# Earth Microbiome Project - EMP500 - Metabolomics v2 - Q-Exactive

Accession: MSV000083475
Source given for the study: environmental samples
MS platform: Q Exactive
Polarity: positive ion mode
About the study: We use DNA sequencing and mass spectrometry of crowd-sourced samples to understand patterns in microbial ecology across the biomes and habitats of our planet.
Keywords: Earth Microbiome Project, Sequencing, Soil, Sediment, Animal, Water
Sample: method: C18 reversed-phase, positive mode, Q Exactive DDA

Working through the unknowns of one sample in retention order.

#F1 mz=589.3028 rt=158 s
x 345.1446 int 100.00 id C18H21N2O5+, x 327.1342 int 2.21, x 317.1490 int 2.09, x 301.1539 int 3.38, x 299.1394 int 10.46 id C17H19N2O3+, x 285.1231 int 3.63, x 257.1649 int 22.95 id C16H21N2O+, x 245.1649 int 3.81, x 243.1493 int 14.61 id C15H19N2O+, x 239.1172 int 3.97, x 226.1101 int 2.69, x 200.0917 int 2.38, x 198.0760 int 58.40 id C9H12NO4+, x 170.0812 int 12.96 id C8H12NO3+, x 154.0864 int 3.01, x 152.0714 int 2.16, x 148.0758 int 11.72 id C9H10NO+, x 94.0652 int 2.36
Identity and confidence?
[M+H]+ of C33H40N4O6; a weak lead is C=CC1=C(C)C(=O)NC1Cc1[nH]c(Cc2[nH]c3c(c2C)C(=O)CC3=C2NC(C(=O)O)C(C)C2CCC(=O)O)c(CC)c1C or something close to it.
Possible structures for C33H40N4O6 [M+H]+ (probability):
  C=CC1=C(C)C(=O)NC1Cc1[nH]c(Cc2[nH]c3c(c2C)C(=O)CC3=C2NC(C(=O)O)C(C)C2CCC(=O)O)c(CC)c1C (0.22)
  C=CC1=C(C)C(=O)NC1Cc1[nH]c(Cc2[nH]c3c(c2C)C(=O)CC3=C2NC(CC(=O)O)C(C)C2CC(=O)O)c(CC)c1C (0.04)
  something else (0.74)

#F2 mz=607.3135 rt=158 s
x 519.2242 int 3.32, x 466.2307 int 4.46, x 405.3589 int 2.57, x 345.1446 int 100.00 id C18H21N2O5+, x 299.1391 int 10.40 id C17H19N2O3+, x 287.1383 int 3.88, x 285.1230 int 4.07 id C16H17N2O3+, x 260.1642 int 5.23 id C16H22NO2+, x 260.1174 int 3.84, x 259.1567 int 3.81, x 258.1487 int 21.75 id C16H20NO2+, x 257.1649 int 26.44 id C16H21N2O+, x 245.1668 int 3.93, x 243.1496 int 12.33 id C15H19N2O+, x 200.0916 int 29.88 id C9H14NO4+, x 198.0762 int 46.70 id C9H12NO4+, x 191.1222 int 2.72, x 170.0813 int 13.72 id C8H12NO3+, x 154.0864 int 6.43 id C8H12NO2+, x 148.0758 int 12.60 id C9H10NO+, x 136.0752 int 2.47, x 124.0767 int 2.74, x 94.0653 int 9.58 id C6H8N+, x 70.0653 int 2.19, x 67.9799 int 2.47
Identity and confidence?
Tentative composition C33H43N4O7+. Another ion of the same compound would help confirm this.

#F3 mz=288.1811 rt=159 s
x 288.1800 int 52.88 id precursor, x 175.1189 int 4.41, x 118.0862 int 17.59 id C5H12NO2+ loss of C9H14O3, x 113.0597 int 29.25 id C6H9O2+ loss of C8H17NO3, x 100.0760 int 3.05, x 86.0965 int 3.89, x 84.0808 int 3.63, x 72.0810 int 3.05, x 70.0654 int 3.41, x 58.0656 int 100.00 id C3H8N+, x 55.0184 int 15.93 id C3H3O+
What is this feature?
Tentative composition C14H26NO5+.

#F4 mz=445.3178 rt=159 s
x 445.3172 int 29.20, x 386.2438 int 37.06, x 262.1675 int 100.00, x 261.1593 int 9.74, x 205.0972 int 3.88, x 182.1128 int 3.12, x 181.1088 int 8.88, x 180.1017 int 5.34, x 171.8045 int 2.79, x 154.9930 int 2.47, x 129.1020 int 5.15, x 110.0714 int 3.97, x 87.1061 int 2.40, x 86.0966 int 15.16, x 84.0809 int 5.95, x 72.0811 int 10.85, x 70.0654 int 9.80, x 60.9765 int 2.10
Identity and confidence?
Losses from the precursor: C3H9N to 386.2438. Low-mass fragments fit 129.1020 C6H13N2O+, 86.0966 C5H12N+, 84.0809 C5H10N+, 72.0811 C4H10N+, 70.0654 C4H8N+. Commonly read as 86.0966 (leucine or isoleucine immonium), though other structures fit. Formula candidates: C25H41N4O3+ (84% of fragment height).

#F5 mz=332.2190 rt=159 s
x 201.1234 int 14.23 id C9H17N2O3+ loss of C6H13NO2, x 173.1285 int 100.00 id C8H17N2O2+ loss of C7H13NO3, x 132.1016 int 2.95, x 129.1022 int 2.51, x 128.1071 int 6.01 id C7H14NO+, x 120.0811 int 2.57, x 116.0705 int 3.64, x 105.0658 int 3.67, x 87.0554 int 6.62 id C3H7N2O+, x 86.0965 int 33.72 id C5H12N+, x 72.0811 int 2.12, x 70.0655 int 3.04, x 60.0449 int 6.44 id C2H6NO+
Identity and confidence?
[M+H]+ of C15H29N3O5; a weak lead is Ser-Ile-Leu, CCC(C)C(NC(=O)C(N)CO)C(=O)NC(CC(C)C)C(=O)O or something close to it. Class: Carboxylic acids and derivatives.
Possible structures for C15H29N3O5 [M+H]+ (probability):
  Ser-Ile-Ile, CCC(C)C(NC(=O)C(NC(=O)C(N)CO)C(C)CC)C(=O)O (0.16)
  Ser-Ile-Leu, CCC(C)C(NC(=O)C(N)CO)C(=O)NC(CC(C)C)C(=O)O (0.10)
  Ser-Leu-Leu, CC(C)CC(NC(=O)C(CC(C)C)NC(=O)C(N)CO)C(=O)O (0.04)
  Ser-Leu-Ile, CCC(C)C(NC(=O)C(CC(C)C)NC(=O)C(N)CO)C(=O)O (0.04)
  something else (0.66)

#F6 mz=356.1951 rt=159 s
x 356.1948 int 100.00 id precursor, x 328.8620 int 2.97, x 289.1704 int 2.76, x 271.1408 int 20.87 id C14H20N2NaO2+ loss of C4H7NO, x 136.0759 int 2.77 id C8H10NO+, x 129.1025 int 6.96 id C6H13N2O+, x 120.0807 int 4.73 id C8H10N+, x 110.0713 int 3.63 id C5H8N3+, x 95.0603 int 2.79 id C5H7N2+, x 86.0965 int 12.06 id C5H12N+, x 84.0808 int 7.04 id C5H10N+, x 72.0810 int 8.00 id C4H10N+, x 70.0655 int 4.57 id C4H8N+
Annotation?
C18H27N3NaO3+; most likely C18H27N3O3 as [M+Na]+. No structure assigned. Another ion of the same compound would help confirm this.

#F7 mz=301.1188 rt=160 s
x 301.1185 int 100.00 id precursor, x 284.2216 int 11.32, x 283.1068 int 3.55 id C16H15N2O3+ loss of H2O, x 255.1131 int 4.53 id C15H15N2O2+ loss of CH2O2, x 241.0975 int 7.92 id C14H13N2O2+ loss of C2H4O2, x 238.1526 int 3.75, x 228.0892 int 27.51 id C13H12N2O2+•, x 216.1234 int 5.37, x 214.0864 int 2.72 id C13H12NO2+ loss of C3H5NO2, x 198.0911 int 2.90 id C13H12NO+ loss of C3H5NO3, x 182.0810 int 21.09 id C9H12NO3+ loss of C7H5NO, x 164.0709 int 3.49 id C9H10NO2+ loss of C7H7NO2, x 159.0652 int 4.46 id C7H11O4+ loss of C9H6N2, x 142.1230 int 6.13, x 136.0761 int 6.46 id C8H10NO+ loss of C8H7NO3, x 129.1017 int 4.69, x 128.1069 int 5.80, x 124.1211 int 3.12, x 123.1170 int 7.17, x 120.0810 int 4.14 id C8H10N+ loss of C8H7NO4, x 120.0446 int 6.45 id C7H6NO+ loss of C9H11NO3, x 102.0916 int 15.77, x 86.0965 int 17.22, x 84.0810 int 8.18 id C5H10N+, x 81.0701 int 4.74 id C6H9+, x 72.0810 int 21.12 id C4H10N+, x 70.0655 int 5.09 id C4H8N+, x 67.0548 int 2.88 id C5H7+
What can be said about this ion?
Tentative composition C16H17N2O4+. This spectrum alone may not be enough to confirm it.

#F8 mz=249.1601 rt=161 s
x 249.1612 int 100.00 id precursor, x 232.1092 int 8.73, x 226.1208 int 2.49, x 206.1279 int 6.98, x 199.9394 int 1.55, x 190.1476 int 1.58, x 189.1384 int 3.29 id C12H17N2+ loss of C2H4O2, x 180.1021 int 3.07 id C10H14NO2+ loss of C4H7N, x 178.1055 int 8.86, x 177.1023 int 6.30 id C10H13N2O+ loss of C4H8O, x 176.1295 int 1.67, x 168.1022 int 3.59 id C9H14NO2+ loss of C5H7N, x 166.0866 int 1.69 id C9H12NO2+ loss of C5H9N, x 164.1074 int 18.07 id C10H14NO+ loss of C4H7NO, x 161.0806 int 2.18, x 120.0806 int 3.68 id C8H10N+ loss of C6H11NO2, x 108.0806 int 4.95 id C7H10N+ loss of C7H11NO2, x 98.0598 int 2.07 id C5H8NO+ loss of C9H13NO, x 95.0852 int 1.52 id C7H11+ loss of C7H10N2O2, x 86.0968 int 3.66 id C5H12N+ loss of C9H9NO2, x 86.0603 int 2.92 id C4H8NO+ loss of C10H13NO, x 84.0809 int 24.57 id C5H10N+ loss of C9H11NO2, x 82.0654 int 7.47 id C5H8N+ loss of C9H13NO2, x 73.0843 int 1.39, x 72.0811 int 6.08 id C4H10N+ loss of C10H11NO2, x 70.0655 int 2.37 id C4H8N+ loss of C10H13NO2
Identity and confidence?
Tentative composition C14H21N2O2+.

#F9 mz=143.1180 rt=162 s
x 143.1178 int 6.38 id precursor, x 128.0619 int 2.18, x 120.0236 int 29.54, x 115.0543 int 2.26, x 102.0130 int 2.08, x 97.0077 int 5.31, x 86.0965 int 100.00 id C5H12N+ loss of C2H3NO, x 84.9598 int 5.58, x 84.0809 int 2.12, x 75.0556 int 15.69 id C2H7N2O+ loss of C5H8, x 72.0811 int 4.15 id C4H10N+ loss of C3H5NO, x 69.0702 int 16.05 id C5H9+ loss of C2H6N2O
Identity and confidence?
Tentative composition C7H15N2O+. Possibly formed in the source.

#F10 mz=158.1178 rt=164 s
x 158.1177 int 37.67 id precursor, x 141.0910 int 2.46, x 140.1066 int 4.59 id C8H14NO+ loss of H2O, x 130.0651 int 7.67, x 128.9507 int 2.47, x 126.0914 int 42.65 id C7H12NO+ loss of CH4O, x 125.0026 int 37.55, x 113.0961 int 20.18 id C7H13O+ loss of CH3NO, x 112.0757 int 7.17 id C6H10NO+ loss of C2H6O, x 109.0651 int 2.64, x 106.9919 int 17.16, x 98.0965 int 85.99 id C6H12N+ loss of C2H4O2, x 97.0076 int 16.92, x 85.0649 int 2.96, x 83.0857 int 100.00 id C6H11+ loss of C2H5NO2, x 81.0701 int 6.85 id C6H9+ loss of C2H7NO2, x 78.9971 int 3.62, x 70.0654 int 5.20 id C4H8N+ loss of C4H8O2, x 69.0339 int 3.14, x 56.0499 int 2.72, x 55.0548 int 70.61 id C4H7+ loss of C4H9NO2
Best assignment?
C8H16NO2+; most likely C8H15NO2 as [M+H]+. No structure assigned.

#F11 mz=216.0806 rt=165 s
x 216.0804 int 46.63 id precursor, x 198.1489 int 2.96, x 185.0380 int 50.68 id C7H9N2O2S+ loss of CH5N, x 180.1383 int 9.55, x 170.0746 int 7.21 id C7H12N3S+ loss of CH2O2, x 167.0274 int 7.26 id C7H7N2OS+ loss of CH7NO, x 152.1433 int 2.37, x 145.0794 int 2.22, x 142.1592 int 2.20, x 141.0481 int 100.00 id C6H9N2S+ loss of C2H5NO2, x 139.0326 int 5.10 id C6H7N2S+ loss of C2H7NO2, x 129.0481 int 27.34 id C5H9N2S+ loss of C3H5NO2, x 128.0403 int 37.70, x 127.0324 int 2.20, x 126.0912 int 7.51 id C7H12NO+ loss of CH2N2OS, x 114.0372 int 8.54 id C5H8NS+ loss of C3H6N2O2, x 112.0216 int 3.37, x 100.0215 int 2.61, x 96.0682 int 10.29, x 88.0393 int 2.06, x 83.0857 int 4.71 id C6H11+ loss of C2H3N3O2S, x 72.0810 int 2.22, x 55.0547 int 2.37
Annotation?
Tentatively Ovothiol B, CNC(Cc1c(S)ncn1C)C(=O)O (C8H13N3O2S, [M+H]+).
Possible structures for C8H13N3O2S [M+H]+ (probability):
  Ovothiol B, CNC(Cc1c(S)ncn1C)C(=O)O (0.55)
  something else (0.45)

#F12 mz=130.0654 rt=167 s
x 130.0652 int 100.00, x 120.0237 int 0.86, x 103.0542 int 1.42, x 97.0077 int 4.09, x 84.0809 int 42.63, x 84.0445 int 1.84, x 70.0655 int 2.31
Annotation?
Ion formula C9H8N+; adduct and structure open. A better scan would help confirm this.

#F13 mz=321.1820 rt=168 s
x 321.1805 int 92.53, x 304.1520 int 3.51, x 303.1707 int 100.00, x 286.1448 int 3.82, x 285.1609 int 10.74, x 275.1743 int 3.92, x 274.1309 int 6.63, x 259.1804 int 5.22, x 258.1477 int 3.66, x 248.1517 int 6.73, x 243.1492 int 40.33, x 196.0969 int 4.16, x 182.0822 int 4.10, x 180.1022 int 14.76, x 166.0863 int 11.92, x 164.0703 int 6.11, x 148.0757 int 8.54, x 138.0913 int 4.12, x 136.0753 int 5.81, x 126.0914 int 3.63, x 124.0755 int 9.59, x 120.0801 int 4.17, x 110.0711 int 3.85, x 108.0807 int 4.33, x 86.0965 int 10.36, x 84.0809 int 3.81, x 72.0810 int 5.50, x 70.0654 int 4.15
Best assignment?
Losses from the precursor: H2O to 303.1707, 2 H2O to 285.1609. Formula candidates: C17H25N2O4+ (88% of fragment height). The first would be C17H24N2O4 as [M+H]+. Assuming C17H25N2O4+: peaks explained: 303.1707 C17H23N2O3+, 259.1804 C16H23N2O+, 243.1492 C15H19N2O+, 196.0969 C10H14NO3+, 180.1022 C10H14NO2+, 166.0863 C9H12NO2+, 164.0703 C9H10NO2+, 148.0757 C9H10NO+, 138.0913 C8H12NO+, 136.0753 C8H10NO+, 124.0755 C7H10NO+, 120.0801 C8H10N+, 108.0807 C7H10N+, 86.0965 C5H12N+, 72.0810 C4H10N+, 70.0654 C4H8N+.

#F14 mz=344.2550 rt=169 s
x 245.1862 int 6.52 id C12H25N2O3+ loss of C5H9NO, x 213.1598 int 24.67 id C11H21N2O2+ loss of C6H13NO2, x 185.1649 int 78.76 id C10H21N2O+ loss of C7H13NO3, x 132.1017 int 2.41, x 86.0965 int 100.00 id C5H12N+, x 72.0811 int 47.49 id C4H10N+
Which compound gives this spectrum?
[M+H]+ of C17H33N3O4; a weak lead is Val-Leu-Ile, CCC(C)C(NC(=O)C(CC(C)C)NC(=O)C(N)C(C)C)C(=O)O or something close to it. Class: Polypeptides.
Possible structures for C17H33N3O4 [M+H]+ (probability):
  Val-Ile-Ile, CCC(C)C(NC(=O)C(NC(=O)C(N)C(C)C)C(C)CC)C(=O)O (0.06)
  Val-Ile-Leu, CCC(C)C(NC(=O)C(N)C(C)C)C(=O)NC(CC(C)C)C(=O)O (0.04)
  Val-Leu-Ile, CCC(C)C(NC(=O)C(CC(C)C)NC(=O)C(N)C(C)C)C(=O)O (0.03)
  something else (0.87)

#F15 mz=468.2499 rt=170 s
x 468.2533 int 6.33 id precursor, x 269.1649 int 100.00 id C17H21N2O+ loss of C9H13NO4, x 251.1543 int 2.98, x 241.1702 int 2.36, x 227.1544 int 12.82 id C15H19N2+, x 215.1544 int 2.06, x 200.0918 int 11.72 id C9H14NO4+, x 154.0862 int 2.85, x 148.0757 int 7.12 id C9H10NO+, x 136.1123 int 10.13 id C9H14N+, x 136.0761 int 5.20 id C8H10NO+, x 135.1042 int 2.17, x 134.0965 int 41.99 id C9H12N+, x 134.0603 int 4.76 id C8H8NO+, x 120.0806 int 2.41, x 94.0652 int 6.51 id C6H8N+, x 86.0964 int 2.34, x 84.0808 int 2.09
Best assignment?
[M+H]+ of C26H33N3O5; a weak lead is COc1cc(C=CC(=O)N(CCCCN)CCCNC(=O)C=Cc2ccc(O)cc2)ccc1O or something close to it. A better scan would help confirm this.
Possible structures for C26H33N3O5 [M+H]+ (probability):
  COc1cc(C=CC(=O)N(CCCCN)CCCNC(=O)C=Cc2ccc(O)cc2)ccc1O (0.17)
  COc1cc(C=CC(=O)NCCCCNCCCNC(=O)C=Cc2ccc(O)cc2)ccc1O (0.06)
  something else (0.77)

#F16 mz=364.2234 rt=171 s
x 364.2218 int 7.72 id precursor, x 347.1031 int 11.61, x 346.2242 int 9.46, x 291.1107 int 2.47, x 290.1045 int 7.80, x 267.1324 int 3.07, x 265.1555 int 5.12 id C14H21N2O3+ loss of C5H9NO, x 251.1510 int 3.46, x 237.8150 int 2.64, x 199.1442 int 19.79 id C10H19N2O2+ loss of C9H11NO2, x 178.1341 int 3.56, x 172.2041 int 2.35, x 171.1492 int 61.47 id C9H19N2O+ loss of C10H11NO3, x 171.0866 int 2.38, x 166.0865 int 5.07 id C9H12NO2+ loss of C10H18N2O2, x 154.0466 int 2.54, x 129.1021 int 3.08, x 120.0809 int 8.26 id C8H10N+, x 118.9908 int 2.15, x 110.0714 int 10.03 id C5H8N3+, x 104.0525 int 2.41, x 95.0607 int 3.16, x 94.0654 int 2.06, x 86.0966 int 10.74 id C5H12N+, x 84.0809 int 3.43, x 72.0811 int 100.00 id C4H10N+, x 70.0654 int 9.90 id C4H8N+, x 55.0546 int 3.26
What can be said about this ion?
[M+H]+ of C19H29N3O4; probably Val-Val-Phe, CC(C)C(N)C(=O)NC(C(=O)NC(Cc1ccccc1)C(=O)O)C(C)C or a near isomer. Class: Polypeptides.
Possible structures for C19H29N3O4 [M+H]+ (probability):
  Val-Val-Phe, CC(C)C(N)C(=O)NC(C(=O)NC(Cc1ccccc1)C(=O)O)C(C)C (0.74)
  something else (0.26)

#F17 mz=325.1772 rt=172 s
x 307.2384 int 10.67, x 282.2060 int 2.31, x 250.1798 int 5.92 id C15H24NO2+ loss of CHNO3, x 223.1327 int 2.06, x 202.0833 int 2.71, x 182.0813 int 56.84 id C9H12NO3+ loss of C7H13NO2, x 164.0707 int 100.00 id C9H10NO2+ loss of C7H15NO3, x 150.0772 int 4.23, x 136.0754 int 11.94 id C8H10NO+ loss of C8H15NO4, x 126.0913 int 11.90 id C7H12NO+ loss of C9H13NO4, x 120.0805 int 3.93, x 115.1234 int 2.03, x 112.0755 int 2.17, x 110.0712 int 2.15, x 98.0964 int 6.59 id C6H12N+, x 86.0966 int 5.68 id C5H12N+, x 84.0811 int 8.86 id C5H10N+, x 83.0857 int 7.22 id C6H11+, x 72.0811 int 5.49 id C4H10N+, x 70.0655 int 4.11 id C4H8N+, x 55.0548 int 2.07
Best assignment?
Tentative composition C16H25N2O5+. This spectrum alone may not be enough to confirm it.

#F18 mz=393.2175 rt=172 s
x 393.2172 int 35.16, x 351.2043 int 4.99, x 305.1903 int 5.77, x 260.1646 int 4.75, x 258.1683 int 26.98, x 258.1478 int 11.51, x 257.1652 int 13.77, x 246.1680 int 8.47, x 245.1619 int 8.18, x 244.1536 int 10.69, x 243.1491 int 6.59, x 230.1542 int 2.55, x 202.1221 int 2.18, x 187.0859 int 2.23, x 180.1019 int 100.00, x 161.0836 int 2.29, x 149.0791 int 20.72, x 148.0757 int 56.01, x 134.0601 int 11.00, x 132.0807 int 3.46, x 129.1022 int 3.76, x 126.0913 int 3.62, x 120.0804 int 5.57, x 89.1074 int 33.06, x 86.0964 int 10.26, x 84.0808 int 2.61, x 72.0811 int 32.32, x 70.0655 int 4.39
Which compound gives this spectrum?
Low-mass fragments fit 120.0804 C8H10N+, 89.1074 C4H13N2+, 86.0964 C5H12N+, 72.0811 C4H10N+. Formula candidates: C24H29N2O3+ (68% of fragment height).

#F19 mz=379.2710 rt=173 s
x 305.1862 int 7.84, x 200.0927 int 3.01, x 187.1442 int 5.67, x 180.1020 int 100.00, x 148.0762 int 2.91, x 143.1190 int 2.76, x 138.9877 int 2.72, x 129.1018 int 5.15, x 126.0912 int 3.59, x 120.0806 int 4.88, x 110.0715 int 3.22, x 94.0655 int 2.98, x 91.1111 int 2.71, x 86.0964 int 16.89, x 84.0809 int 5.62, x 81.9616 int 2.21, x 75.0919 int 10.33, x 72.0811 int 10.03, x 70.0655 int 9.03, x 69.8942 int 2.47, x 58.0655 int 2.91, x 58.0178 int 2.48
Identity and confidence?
Low-mass fragments fit 129.1018 C6H13N2O+, 86.0964 C5H12N+, 84.0809 C5H10N+, 75.0919 C3H11N2+, 72.0811 C4H10N+, 70.0655 C4H8N+. Commonly read as 86.0964 (leucine or isoleucine immonium), though other structures fit. Formula candidates: C20H35N4O3+ (84% of fragment height).
